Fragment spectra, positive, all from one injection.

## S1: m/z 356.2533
strong (>30%): 154.1580 [C10H20N+] 243.1700
medium (5-30%): 98.0952 [C6H12N+] 116.0684 [C5H10NO2+] 155.1608 197.1643 [C11H21N2O+] 211.1797 [C12H23N2O+] 239.1745 [C13H23N2O2+] 244.1721 356.2536 [C18H34N3O4+ precursor]
weak (<5%): 95.0830 97.0626 100.1103 110.0682 112.1106 [C7H14N+] 120.0801 126.0886 187.1090 212.1819
Result: C18H34N3O4+; most likely C18H33N3O4 as [M+H]+. No structure assigned. This scan alone may not settle the call. It comes off at 5.5 min.

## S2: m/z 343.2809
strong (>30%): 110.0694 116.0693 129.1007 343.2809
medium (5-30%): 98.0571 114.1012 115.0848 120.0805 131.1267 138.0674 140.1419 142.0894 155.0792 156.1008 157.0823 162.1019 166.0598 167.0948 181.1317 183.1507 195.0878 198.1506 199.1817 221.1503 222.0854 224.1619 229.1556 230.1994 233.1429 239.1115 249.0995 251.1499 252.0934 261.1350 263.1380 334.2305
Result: Small ions: 140.1419 C9H18N+, 131.1267 C5H15N4+, 116.0693 C5H10NO2+, 115.0848 C5H11N2O+. No confident formula. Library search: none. It comes off at 4.8 min.

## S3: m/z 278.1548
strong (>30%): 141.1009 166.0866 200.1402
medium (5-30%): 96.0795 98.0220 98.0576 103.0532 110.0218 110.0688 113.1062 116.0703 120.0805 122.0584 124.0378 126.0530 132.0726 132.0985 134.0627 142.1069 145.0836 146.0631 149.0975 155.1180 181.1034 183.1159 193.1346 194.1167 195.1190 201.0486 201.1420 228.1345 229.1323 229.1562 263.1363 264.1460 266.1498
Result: Losses from the precursor: C6H10O4 to 132.0985. Small ions: 155.1180 C8H15N2O+, 116.0703 C5H10NO2+, 113.1062 C6H13N2+. No confident formula. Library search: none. It comes off at 5.0 min.

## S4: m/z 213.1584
strong (>30%): 98.0583 [C5H8NO+] 100.0735 [C5H10NO+] 114.0904 [C6H12NO+] 140.1430 [C9H18N+]
medium (5-30%): 97.0622 [C6H9O+] 97.0838 98.0928 110.0698 113.0310 118.9590 123.1147 [C9H15+] 124.0866 125.1052 [C7H13N2+] 126.1023 128.0905 129.1023 [C6H13N2O+] 135.0795 [C9H11O+] 138.1279 [C9H16N+] 139.0895 140.0478 141.1458 154.0725 155.0726 155.0853 157.0824 159.0801 168.1376 [C10H18NO+] 168.1517 169.0769 180.0765 183.1464 [C10H19N2O+] 186.1683 195.0936 197.0718 208.1487 211.1407
Result: Tentative composition C11H21N2O2+. It comes off at 4.9 min.
Chance of each structure for C11H20N2O2 [M+H]+: Brivaracetam, CCCC1CC(=O)N(C(CC)C(N)=O)C1 0.26; not listed 0.74

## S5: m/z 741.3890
strong (>30%): 230.1133 512.2870 741.3922 [C36H53N8O9+ precursor]
medium (5-30%): 120.0783 [C8H10N+] 155.0805 [C7H11N2O2+] 183.1488 [C10H19N2O+] 217.1322 [C13H17N2O+] 231.1169 240.1697 244.1281 245.1285 252.1342 302.1485 337.2240 365.2180 440.2498 484.2923 485.2945 497.2723 513.2901 594.3230
weak (<5%): 127.0842 169.1328 [C9H17N2O+] 211.1445 [C16H19+] 213.0879 268.1660 300.1913 314.1705 338.2265 366.2216 371.2090 399.2040 415.2213 595.3246 724.3690 739.4355
Result: [M+H]+ of C36H52N8O9; a weak lead is CCC(C)C(NC(=O)C1CCCN1C(=O)CNC(=O)C1CCCN1C(=O)C(N)Cc1ccccc1)C(=O)N1CCCC1C(=O)NC(CC(N)=O)C(=O)O or something close to it. It comes off at 4.9 min.
Chance of each structure for C36H52N8O9 [M+H]+: CCC(C)C(NC(=O)C1CCCN1C(=O)CNC(=O)C1CCCN1C(=O)C(N)Cc1ccccc1)C(=O)N1CCCC1C(=O)NC(CC(N)=O)C(=O)O 0.15; not listed 0.85

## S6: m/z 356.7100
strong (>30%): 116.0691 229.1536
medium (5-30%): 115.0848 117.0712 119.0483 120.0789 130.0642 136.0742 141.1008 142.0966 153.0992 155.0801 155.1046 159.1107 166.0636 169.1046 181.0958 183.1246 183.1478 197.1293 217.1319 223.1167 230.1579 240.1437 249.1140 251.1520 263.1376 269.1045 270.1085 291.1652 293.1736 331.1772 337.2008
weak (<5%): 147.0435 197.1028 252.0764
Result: Small ions: 116.0691 C5H10NO2+, 115.0848 C5H11N2O+. No confident formula. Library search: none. It comes off at 5.4 min.

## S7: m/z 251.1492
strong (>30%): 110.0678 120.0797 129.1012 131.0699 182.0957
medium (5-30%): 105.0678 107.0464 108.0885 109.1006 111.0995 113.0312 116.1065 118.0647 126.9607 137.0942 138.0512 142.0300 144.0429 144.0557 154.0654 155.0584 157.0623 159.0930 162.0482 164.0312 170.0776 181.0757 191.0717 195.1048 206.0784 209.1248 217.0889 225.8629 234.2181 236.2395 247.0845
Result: Small ions: 109.1006 C8H13+. No confident formula. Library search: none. It comes off at 4.8 min.

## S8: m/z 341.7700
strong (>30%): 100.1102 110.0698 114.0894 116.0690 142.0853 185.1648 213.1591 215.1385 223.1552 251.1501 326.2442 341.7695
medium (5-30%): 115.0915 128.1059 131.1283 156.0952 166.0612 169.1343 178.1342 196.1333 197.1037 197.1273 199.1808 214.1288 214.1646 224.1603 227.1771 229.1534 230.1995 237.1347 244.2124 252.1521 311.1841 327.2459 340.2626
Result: Small ions: 131.1283 C5H15N4+, 116.0690 C5H10NO2+, 100.1102 C6H14N+. No confident formula. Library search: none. It comes off at 5.2 min.

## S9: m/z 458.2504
strong (>30%): 116.0690 [C5H10NO2+] 430.2556 [C21H32N7O3+] 458.2498 [C22H32N7O4+ precursor]
medium (5-30%): 110.0698 [C5H8N3+] 112.0839 115.0837 120.0797 [C8H10N+] 127.0849 [C6H11N2O+] 129.1023 [C6H13N2O+] 136.0736 [C8H10NO+] 140.0789 155.0817 [C7H11N2O2+] 167.0811 [C8H11N2O2+] 169.0766 169.1084 169.1319 [C9H17N2O+] 183.1476 [C10H19N2O+] 185.1632 [C10H21N2O+] 197.0727 197.1017 [C8H13N4O2+] 211.1445 213.0820 213.1582 [C11H21N2O2+] 217.1328 [C13H17N2O+] 229.1555 [C16H21O+] 230.1147 253.1272 [C11H17N4O3+] 311.1837 [C18H23N4O+] 312.1853 [C15H26N3O4+] 358.7033 360.1931 [C20H22N7+] 364.2231 413.2289 [C21H29N6O3+] 431.2577 441.3194 442.3214
Result: Tentative composition C22H32N7O4+. This scan alone may not settle the call. It comes off at 5.1 min.

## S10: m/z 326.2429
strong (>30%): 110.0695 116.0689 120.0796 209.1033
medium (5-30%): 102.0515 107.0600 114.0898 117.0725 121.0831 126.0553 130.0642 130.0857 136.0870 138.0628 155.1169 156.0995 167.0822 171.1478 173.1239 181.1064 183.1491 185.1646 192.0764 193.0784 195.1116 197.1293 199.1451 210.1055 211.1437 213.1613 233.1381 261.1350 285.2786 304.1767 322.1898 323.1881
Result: Small ions: 126.0553 C6H8NO2+, 116.0689 C5H10NO2+. Tentative formulas, best first: C17H32N3O3+, score 0.24. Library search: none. It comes off at 4.9 min.

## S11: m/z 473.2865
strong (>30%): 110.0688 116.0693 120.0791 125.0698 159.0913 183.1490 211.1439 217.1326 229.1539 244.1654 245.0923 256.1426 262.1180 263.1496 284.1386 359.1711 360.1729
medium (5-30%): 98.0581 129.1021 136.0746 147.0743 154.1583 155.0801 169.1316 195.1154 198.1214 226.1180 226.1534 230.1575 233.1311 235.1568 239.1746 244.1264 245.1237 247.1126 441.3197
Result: Small ions: 154.1583 C10H20N+, 116.0693 C5H10NO2+. No confident formula. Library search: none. It comes off at 5.0 min.

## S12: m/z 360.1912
strong (>30%): 263.1393
medium (5-30%): 98.0587 [C5H8NO+] 102.0532 [C4H8NO2+] 110.0695 [C5H8N3+] 114.0888 [C6H12NO+] 116.0694 [C5H10NO2+] 120.0800 [C8H10N+] 126.0535 [C6H8NO2+] 129.1006 [C6H13N2O+] 130.0660 142.0817 160.0225 166.0840 [C9H12NO2+] 167.1186 183.1482 [C10H19N2O+] 195.1108 [C10H15N2O2+] 201.1404 217.1328 [C13H17N2O+] 229.1527 [C11H21N2O3+] 264.1426 360.1917 [C19H26N3O4+ precursor]
weak (<5%): 107.0492 [C7H7O+] 120.0623 146.0584 158.0632 167.0840 [C13H11+] 195.0564 199.1805 214.1630 225.0839 [C10H13N2O4+] 230.0545 232.1434 241.1062 255.1312 [C12H19N2O4+] 259.1220 [C18H15N2+] 316.1648 [C17H22N3O3+]
Result: Tentative composition C19H26N3O4+. It comes off at 5.2 min.
Chance of each structure for C19H25N3O4 [M+H]+: Pro-Pro-Phe, O=C(O)C(Cc1ccccc1)NC(=O)C1CCCN1C(=O)C1CCCN1 0.31; Phe-Pro-Pro, NC(Cc1ccccc1)C(=O)N1CCCC1C(=O)N1CCCC1C(=O)O 0.08; Pro-Phe-Pro, O=C(NC(Cc1ccccc1)C(=O)N1CCCC1C(=O)O)C1CCCN1 0.06; not listed 0.55

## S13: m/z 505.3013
strong (>30%): 136.0743 [C8H10NO+] 229.1539
medium (5-30%): 110.0701 [C5H8N3+] 116.0695 [C5H10NO2+] 120.0786 [C8H10N+] 129.0991 156.0997 [C8H14NO2+] 167.0820 [C13H11+] 173.1281 [C8H17N2O2+] 177.1031 183.1497 197.1298 [C15H17+] 200.1388 201.1249 [C14H17O+] 211.1448 [C16H19+] 212.1044 [C14H14NO+] 215.1381 [C10H19N2O3+] 217.1333 [C13H17N2O+] 226.1190 229.1178 230.1128 230.1582 233.0991 235.1417 [C13H19N2O2+] 244.1289 244.1619 [C11H22N3O3+] 245.1291 [C19H17+] 249.1593 251.1501 337.2252 [C22H29N2O+] 366.2120 394.2274 [C20H32N3O5+] 394.7269 414.2732 [C24H36N3O3+] 502.2635 503.3337
Result: [M+H]+ of C26H40N4O6; a weak lead is CCC(C)C(NC(=O)C1CCCN1C(=O)C(NC(=O)C(N)Cc1ccc(O)cc1)C(C)CC)C(=O)O or something close to it. This scan alone may not settle the call. It comes off at 5.1 min.
Chance of each structure for C26H40N4O6 [M+H]+: CCC(C)C(NC(=O)C1CCCN1C(=O)C(NC(=O)C(N)Cc1ccc(O)cc1)C(C)CC)C(=O)O 0.34; CCC(C)C(NC(=O)C1CCCN1C(=O)C(CC(C)C)NC(=O)C(N)Cc1ccc(O)cc1)C(=O)O (in silico) 0.03; not listed 0.63

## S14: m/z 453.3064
strong (>30%): 116.0690 [C5H10NO2+] 154.1574 [C10H20N+] 195.1490 [C11H19N2O+] 211.1801 [C12H23N2O+] 215.1390 229.1534 [C11H21N2O3+] 239.1746 340.2224 453.3064 [C23H41N4O5+ precursor]
medium (5-30%): 98.0939 [C6H12N+] 104.0529 110.0700 [C5H8N3+] 120.0792 [C8H10N+] 127.0849 [C6H11N2O+] 129.1012 [C6H13N2O+] 130.0499 [C5H8NO3+] 155.0809 [C7H11N2O2+] 155.1620 156.0752 [C6H10N3O2+] 158.0980 159.0923 169.1332 [C9H17N2O+] 183.1504 199.1790 [C11H23N2O+] 211.1451 [C16H19+] 212.1013 [C9H14N3O3+] 212.1852 216.1445 217.1328 [C13H17N2O+] 223.1462 [C17H19+] 227.1744 [C12H23N2O2+] 230.1593 235.1165 [C11H15N4O2+] 326.2050 341.2220 [C21H29N2O2+] 407.3035
Result: C23H41N4O5+; most likely C23H40N4O5 as [M+H]+. No structure assigned. It comes off at 5.4 min.

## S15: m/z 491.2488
strong (>30%): 110.0699 [C5H8N3+] 116.0687 [C5H10NO2+] 120.0793 [C8H10N+] 136.0752 [C8H10NO+] 159.0910 [C10H11N2+] 199.1081 200.1397 217.1329 [C13H17N2O+] 227.1018 [C10H15N2O4+] 229.1191 [C15H17O2+] 229.1554 [C16H21O+] 244.1279 [C10H18N3O4+] 245.1297 [C19H17+] 344.1810 377.2202 491.2496 [C24H35N4O7+ precursor]
medium (5-30%): 101.0682 [C4H9N2O+] 129.0989 141.1008 [C7H13N2O+] 155.1162 [C8H15N2O+] 156.0750 [C6H10N3O2+] 183.1136 [C14H15+] 183.1506 185.1647 [C10H21N2O+] 211.1431 [C11H19N2O2+] 212.1021 [C9H14N3O3+] 213.0891 [C14H13O2+] 213.1235 226.1181 226.1555 [C16H20N+] 228.1328 [C10H18N3O3+] 247.1292 263.1376 308.1997 [C21H26NO+] 345.1816 374.1734
Result: C24H35N4O7+; most likely C24H34N4O7 as [M+H]+. No structure assigned. This scan alone may not settle the call. It comes off at 4.8 min.
Chance of each structure for C24H34N4O7 [M+H]+: CC(C)C(NC(=O)C(CCC(=O)O)NC(=O)C1CCCN1C(=O)C(N)Cc1ccccc1)C(=O)O (in silico) 0.16; not listed 0.84

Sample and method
Organism: Photorhabdus
Acquired on: impact
Preparation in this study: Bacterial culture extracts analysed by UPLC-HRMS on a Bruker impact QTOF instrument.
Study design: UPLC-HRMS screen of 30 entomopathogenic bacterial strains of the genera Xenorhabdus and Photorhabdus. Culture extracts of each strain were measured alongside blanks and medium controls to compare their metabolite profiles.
Project: Xenorhabdus Photorhabdus GoetheUni
